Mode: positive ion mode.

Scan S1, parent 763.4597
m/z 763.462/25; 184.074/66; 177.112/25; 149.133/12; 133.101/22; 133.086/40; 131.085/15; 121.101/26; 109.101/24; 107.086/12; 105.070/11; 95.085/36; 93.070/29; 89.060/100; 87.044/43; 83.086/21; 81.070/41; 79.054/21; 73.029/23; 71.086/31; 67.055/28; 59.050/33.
Low-mass fragments fit 149.133 C11H17+, 131.085 C10H11+, 121.101 C9H13+, 109.101 C8H13+, 107.086 C8H11+, 105.070 C8H9+, 95.085 C7H11+, 93.070 C7H9+, 89.060 C4H9O2+, 87.044 C4H7O2+, 83.086 C6H11+, 81.070 C6H9+, 79.054 C6H7+, 73.029 C3H5O2+, 71.086 C5H11+, 67.055 C5H7+, 59.050 C3H7O+. Observed at 497 s.

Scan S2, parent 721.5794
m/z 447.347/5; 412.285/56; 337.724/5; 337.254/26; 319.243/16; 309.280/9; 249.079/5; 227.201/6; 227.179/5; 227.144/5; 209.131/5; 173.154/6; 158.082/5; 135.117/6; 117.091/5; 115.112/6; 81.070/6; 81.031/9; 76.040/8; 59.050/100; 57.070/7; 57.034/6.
Low-mass fragments fit 173.154 C10H21O2+, 135.117 C10H15+, 117.091 C6H13O2+, 115.112 C7H15O+, 81.070 C6H9+, 76.040 C2H6NO2+, 59.050 C3H7O+, 57.070 C4H9+, 57.034 C3H5O+. Observed at 561 s.

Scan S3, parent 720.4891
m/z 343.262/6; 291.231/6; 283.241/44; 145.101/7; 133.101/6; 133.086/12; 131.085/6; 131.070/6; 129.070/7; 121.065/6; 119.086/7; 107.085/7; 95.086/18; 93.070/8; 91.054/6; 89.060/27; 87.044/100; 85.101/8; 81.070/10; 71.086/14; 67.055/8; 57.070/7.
Tentatively CCCCCCCCCc1ccc(OCCOCCOCCOCCOCCOCCOCCOCCOCCOCCOC(C)=O)cc1 (C37H66O12, [M+NH4]+). This scan alone may not settle the call. Observed at 434 s.
Assigned peaks: 57.070 C4H9+; 67.055 C5H7+; 71.086 C5H11+; 81.070 C6H9+; 85.101 C6H13+; 87.044 C4H7O2+; 89.060 C4H9O2+; 91.054 C7H7+; 93.070 C7H9+; 95.086 C7H11+; 107.085 C8H11+; 119.086 C9H11+; 121.065 C8H9O+; 129.070 C10H9+; 131.070 C6H11O3+; 131.085 C10H11+; 145.101 C11H13+; 283.241 C21H31+; 291.231 C19H31O2+; 343.262 C23H35O2+
Structure candidates for C37H66O12 [M+NH4]+, most likely first: 0.63 CCCCCCCCCc1ccc(OCCOCCOCCOCCOCCOCCOCCOCCOCCOCCOC(C)=O)cc1; 0.37 other

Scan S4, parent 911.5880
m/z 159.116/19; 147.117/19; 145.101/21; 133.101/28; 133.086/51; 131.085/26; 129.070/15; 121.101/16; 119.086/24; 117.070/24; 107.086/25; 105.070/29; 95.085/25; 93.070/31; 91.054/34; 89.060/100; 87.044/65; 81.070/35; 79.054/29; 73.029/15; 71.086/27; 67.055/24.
[M+Na]+ of C44H88O17; probably CCCCCCCCCCCCCC(=O)OCCOCCOCCOCCOCCOCCOCCOCCOCCOCCOCCOCCOCCOCCOCCO or a near isomer. Class: Fatty Acyls. This ion alone may not settle the call. Observed at 432 s.
Assigned peaks: 67.055 C5H7+; 71.086 C5H11+; 73.029 C3H5O2+; 79.054 C6H7+; 81.070 C6H9+; 87.044 C4H7O2+; 89.060 C4H9O2+; 91.054 C7H7+; 93.070 C7H9+; 95.085 C7H11+; 105.070 C8H9+; 107.086 C8H11+; 117.070 C9H9+; 119.086 C9H11+; 121.101 C9H13+; 129.070 C10H9+; 131.085 C10H11+; 145.101 C11H13+; 147.117 C11H15+; 159.116 C12H15+

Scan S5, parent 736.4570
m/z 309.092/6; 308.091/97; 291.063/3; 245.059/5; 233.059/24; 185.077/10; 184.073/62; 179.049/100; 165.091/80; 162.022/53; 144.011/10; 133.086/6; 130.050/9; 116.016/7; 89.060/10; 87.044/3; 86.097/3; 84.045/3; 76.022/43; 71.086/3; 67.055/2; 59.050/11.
Low-mass fragments fit 130.050 C5H8NO3+, 89.060 C4H9O2+, 59.050 C3H7O+. Observed at 509 s.

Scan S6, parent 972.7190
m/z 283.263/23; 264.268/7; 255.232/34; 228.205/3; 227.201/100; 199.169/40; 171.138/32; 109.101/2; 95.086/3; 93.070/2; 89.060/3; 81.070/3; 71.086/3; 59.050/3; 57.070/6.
C50H102NO16+; most likely C50H98O16 as [M+NH4]+. No structure assigned. Class: Glycerolipids. This scan alone may not settle the call. Observed at 553 s.
Assigned peaks: 57.070 C4H9+; 171.138 C10H19O2+; 199.169 C12H23O2+; 227.201 C14H27O2+; 255.232 C16H31O2+; 264.268 C18H34N+; 283.263 C18H35O2+
Structure candidates for C50H98O16 [M+NH4]+, most likely first: 0.30 CCCCCCCCCCCC(=O)OCCOCCOCCOCCOCCOCCOCCOCCOCCOCCOCCOCCOCCOC(=O)CCCCCCCCCCC; 0.06 CCCCCCCCCCCCCC(=O)OCCOCCOCCOCCOCCOCCOCCOCCOCCOCCOCCOCCOCCOC(=O)CCCCCCCCC (in silico); 0.64 other

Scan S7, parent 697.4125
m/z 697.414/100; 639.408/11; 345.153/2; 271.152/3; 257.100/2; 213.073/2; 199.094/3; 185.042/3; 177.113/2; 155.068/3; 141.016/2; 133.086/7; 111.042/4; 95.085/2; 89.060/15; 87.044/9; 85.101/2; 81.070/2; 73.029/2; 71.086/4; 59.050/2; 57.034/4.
Tentatively CCCCCCCCCc1ccc(OCCOCCOCCOCCOCCOCCOCCOCCOCCOCC(=O)O)cc1 (C35H62O12, [M+Na]+). Observed at 403 s.
Assigned peaks: 57.034 C3H5O+; 59.050 C3H7O+; 71.086 C5H11+; 73.029 C3H5O2+; 81.070 C6H9+; 85.101 C6H13+; 87.044 C4H7O2+; 89.060 C4H9O2+; 95.085 C7H11+; 111.042 C4H8NaO2+; 141.016 C4H6NaO4+; 155.068 C6H12NaO3+; 177.113 C8H17O4+; 185.042 C6H10NaO5+; 199.094 C8H16NaO4+; 213.073 C8H14NaO5+; 257.100 C10H18NaO6+; 271.152 C12H24NaO5+; 697.414 C35H62NaO12+ precursor
Structure candidates for C35H62O12 [M+Na]+, most likely first: 0.59 CCCCCCCCCc1ccc(OCCOCCOCCOCCOCCOCCOCCOCCOCCOCC(=O)O)cc1; 0.41 other

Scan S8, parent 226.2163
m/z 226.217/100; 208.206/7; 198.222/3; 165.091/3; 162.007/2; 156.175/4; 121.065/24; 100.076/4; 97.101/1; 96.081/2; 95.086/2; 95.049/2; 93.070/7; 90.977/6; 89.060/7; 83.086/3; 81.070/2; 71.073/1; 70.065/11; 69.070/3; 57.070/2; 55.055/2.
Composition C14H28NO+; not identified further. Observed at 407 s.
Assigned peaks: 55.055 C4H7+ (C10H21NO lost); 57.070 C4H9+ (C10H19NO lost); 69.070 C5H9+ (C9H19NO lost); 70.065 C4H8N+ (C10H20O lost); 81.070 C6H9+ (C8H19NO lost); 83.086 C6H11+ (C8H17NO lost); 93.070 C7H9+ (C7H19NO lost); 95.049 C6H7O+ (C8H21N lost); 95.086 C7H11+ (C7H17NO lost); 96.081 C6H10N+ (C8H18O lost); 97.101 C7H13+ (C7H15NO lost); 100.076 C5H10NO+ (C9H18 lost); 156.175 C10H22N+ (C4H6O lost); 198.222 C13H28N+ (CO lost); 208.206 C14H26N+ (H2O lost); 226.217 C14H28NO+ precursor

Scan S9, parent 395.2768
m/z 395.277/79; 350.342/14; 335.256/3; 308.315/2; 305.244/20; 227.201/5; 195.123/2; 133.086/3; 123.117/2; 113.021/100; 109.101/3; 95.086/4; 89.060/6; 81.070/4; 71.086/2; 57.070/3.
Best ion formula, uncertain: C21H40NaO5+. Observed at 428 s.
Assigned peaks: 113.021 C3H6NaO3+; 227.201 C14H27O2+ (C7H13NaO3 lost); 305.244 C18H34NaO2+ (C3H6O3 lost); 395.277 C21H40NaO5+ precursor

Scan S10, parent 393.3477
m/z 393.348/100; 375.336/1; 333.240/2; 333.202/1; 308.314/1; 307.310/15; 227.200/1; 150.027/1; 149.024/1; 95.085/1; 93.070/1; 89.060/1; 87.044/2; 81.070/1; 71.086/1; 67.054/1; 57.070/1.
Best ion formula, uncertain: C24H45N2O2+. This scan alone may not settle the call. Observed at 425 s.
Assigned peaks: 57.070 C4H9+; 71.086 C5H11+; 81.070 C6H9+; 87.044 C4H7O2+; 95.085 C7H11+; 227.200 C14H27O2+ (C10H18N2 lost); 307.310 C20H39N2+ (C4H6O2 lost); 375.336 C24H43N2O+ (H2O lost); 393.348 C24H45N2O2+ precursor

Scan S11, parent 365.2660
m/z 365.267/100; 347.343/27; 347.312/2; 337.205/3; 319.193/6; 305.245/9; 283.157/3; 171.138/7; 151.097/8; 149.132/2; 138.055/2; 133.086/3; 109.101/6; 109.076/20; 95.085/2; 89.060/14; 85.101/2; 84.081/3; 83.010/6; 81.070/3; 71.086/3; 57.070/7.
C20H38NaO4+; most likely C20H38O4 as [M+Na]+. No structure assigned. This ion alone may not settle the call. Observed at 463 s.
Assigned peaks: 57.070 C4H9+; 71.086 C5H11+; 81.070 C6H9+; 83.010 C2H4NaO2+; 85.101 C6H13+; 95.085 C7H11+; 109.101 C8H13+; 149.132 C11H17+; 151.097 C6H15O4+; 171.138 C10H19O2+ (C10H19NaO2 lost); 305.245 C18H34NaO2+ (C2H4O2 lost); 365.267 C20H38NaO4+ precursor

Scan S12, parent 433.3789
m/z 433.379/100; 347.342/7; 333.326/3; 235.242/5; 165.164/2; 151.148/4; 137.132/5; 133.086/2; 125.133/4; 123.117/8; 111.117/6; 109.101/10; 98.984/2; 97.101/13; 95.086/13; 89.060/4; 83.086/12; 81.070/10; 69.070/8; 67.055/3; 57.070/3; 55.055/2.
Best ion formula, uncertain: C27H49N2O2+. Observed at 458 s.
Assigned peaks: 55.055 C4H7+; 57.070 C4H9+; 67.055 C5H7+; 69.070 C5H9+; 81.070 C6H9+; 83.086 C6H11+; 95.086 C7H11+; 97.101 C7H13+; 109.101 C8H13+; 111.117 C8H15+; 123.117 C9H15+; 125.133 C9H17+; 137.132 C10H17+; 151.148 C11H19+; 165.164 C12H21+; 235.242 C17H31+ (C10H18N2O2 lost); 333.326 C22H41N2+ (C5H8O2 lost); 347.342 C23H43N2+ (C4H6O2 lost); 433.379 C27H49N2O2+ precursor

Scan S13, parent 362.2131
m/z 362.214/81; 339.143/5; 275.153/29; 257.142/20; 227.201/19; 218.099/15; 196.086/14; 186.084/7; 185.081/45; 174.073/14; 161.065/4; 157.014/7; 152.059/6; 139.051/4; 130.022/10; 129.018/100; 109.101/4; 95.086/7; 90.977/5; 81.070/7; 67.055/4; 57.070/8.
Low-mass fragments fit 157.014 C6H5O5+, 95.086 C7H11+, 81.070 C6H9+, 57.070 C4H9+. Observed at 396 s.

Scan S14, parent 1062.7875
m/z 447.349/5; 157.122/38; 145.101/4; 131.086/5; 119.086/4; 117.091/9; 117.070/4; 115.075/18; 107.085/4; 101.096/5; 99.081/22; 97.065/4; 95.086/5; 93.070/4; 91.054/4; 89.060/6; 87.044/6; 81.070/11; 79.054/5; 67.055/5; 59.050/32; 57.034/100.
Low-mass fragments fit 157.122 C9H17O2+, 117.091 C6H13O2+, 115.075 C6H11O2+, 101.096 C6H13O+, 99.081 C6H11O+, 89.060 C4H9O2+, 87.044 C4H7O2+, 81.070 C6H9+, 79.054 C6H7+, 59.050 C3H7O+, 57.034 C3H5O+. Observed at 492 s.

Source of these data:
Sample origin: Homo sapiens
MS platform: Q Exactive
Study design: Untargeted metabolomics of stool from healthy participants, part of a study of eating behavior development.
Material: stool
Method: C18 RP-UHPLC, Q Exactive, positive mode
Clinical group: healthy
Extract: ethanol-water (9:1)
Title: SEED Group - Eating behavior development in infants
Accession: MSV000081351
